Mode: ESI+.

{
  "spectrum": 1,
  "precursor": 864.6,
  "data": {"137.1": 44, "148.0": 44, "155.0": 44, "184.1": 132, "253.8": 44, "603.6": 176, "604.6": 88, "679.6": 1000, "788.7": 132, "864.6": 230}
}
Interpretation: Ion formula probably C49H87NO9P+. RT 171 s.

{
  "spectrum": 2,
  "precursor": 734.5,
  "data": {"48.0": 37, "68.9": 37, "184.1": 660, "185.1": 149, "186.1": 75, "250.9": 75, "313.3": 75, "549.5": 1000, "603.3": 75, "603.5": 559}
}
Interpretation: Ion formula probably C39H77NO9P+. RT 174 s.

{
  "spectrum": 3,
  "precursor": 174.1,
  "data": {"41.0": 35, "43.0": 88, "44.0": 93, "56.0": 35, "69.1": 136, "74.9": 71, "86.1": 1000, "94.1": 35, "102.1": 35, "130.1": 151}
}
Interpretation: C8H16NO3+; most likely C8H15NO3 as [M+H]+. No structure assigned. RT 180 s.
Ranked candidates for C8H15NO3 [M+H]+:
  N-Acetyl-allo-isoleucine, CCC(C)C(NC(C)=O)C(=O)O: 0.24
  N-acetyl-l-leucine, CC(=O)NC(CC(C)C)C(=O)O: 0.17
  N-acetyl-d-norleucine, CCCCC(NC(C)=O)C(=O)O: 0.09
  other: 0.50

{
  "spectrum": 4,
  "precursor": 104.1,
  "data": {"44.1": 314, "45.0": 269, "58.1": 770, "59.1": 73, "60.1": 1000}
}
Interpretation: The ion is C4H10NO2+. RT 269 s.

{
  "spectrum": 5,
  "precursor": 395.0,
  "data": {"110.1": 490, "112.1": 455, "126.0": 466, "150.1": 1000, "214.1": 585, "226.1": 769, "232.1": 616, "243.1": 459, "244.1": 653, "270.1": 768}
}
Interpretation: Likely multiply charged ion. Another ion of the same compound would help confirm this. RT 278 s.

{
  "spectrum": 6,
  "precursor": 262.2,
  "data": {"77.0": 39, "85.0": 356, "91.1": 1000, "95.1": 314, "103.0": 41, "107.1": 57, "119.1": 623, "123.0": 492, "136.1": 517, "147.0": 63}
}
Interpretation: Ion formula probably C11H24N3O4+. This spectrum alone may not be enough to confirm it. RT 278 s.

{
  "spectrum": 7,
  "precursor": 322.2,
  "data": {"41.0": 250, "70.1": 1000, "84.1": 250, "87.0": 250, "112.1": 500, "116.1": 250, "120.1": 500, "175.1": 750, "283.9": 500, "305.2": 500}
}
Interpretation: Ion formula probably C18H28NO4+. This spectrum alone may not be enough to confirm it. RT 317 s.

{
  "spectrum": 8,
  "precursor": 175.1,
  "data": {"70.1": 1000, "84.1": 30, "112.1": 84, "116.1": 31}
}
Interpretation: [M+H]+ of C6H14N4O2, probably Arginine, NC(N)=NCCCC(N)C(=O)O. Likely class: Carboxylic acids and derivatives. RT 347 s.
Ranked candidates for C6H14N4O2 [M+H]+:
  Arginine, NC(N)=NCCCC(N)C(=O)O: 0.87
  other: 0.13

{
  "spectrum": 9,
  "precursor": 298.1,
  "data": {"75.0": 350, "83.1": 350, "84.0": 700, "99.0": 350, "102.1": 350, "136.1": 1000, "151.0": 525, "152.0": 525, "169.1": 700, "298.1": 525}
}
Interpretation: Ion formula probably C11H16N5O5+. This spectrum alone may not be enough to confirm it. RT 394 s.

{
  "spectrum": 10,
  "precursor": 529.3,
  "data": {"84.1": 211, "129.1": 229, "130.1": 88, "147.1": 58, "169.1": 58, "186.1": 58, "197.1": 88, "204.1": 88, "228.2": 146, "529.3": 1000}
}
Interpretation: Ion formula probably C24H45N6O7+. This spectrum alone may not be enough to confirm it. RT 399 s.

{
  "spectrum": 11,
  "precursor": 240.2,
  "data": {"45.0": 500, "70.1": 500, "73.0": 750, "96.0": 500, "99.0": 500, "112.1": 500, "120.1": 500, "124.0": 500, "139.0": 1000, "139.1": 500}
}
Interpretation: Ion formula probably C10H26NO5+. This spectrum alone may not be enough to confirm it. RT 519 s.

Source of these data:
Instrument: ABI Sciex 6600 TripleTOF
Run type: pooled QC
This injection: material: Breast cancer cells; treatment: quality control; chromatography: Reversed phase; ACQUITY UPLC BEH Amide (100 x 2.1mm,1.7um); sample source: MCF-7 cell
Study: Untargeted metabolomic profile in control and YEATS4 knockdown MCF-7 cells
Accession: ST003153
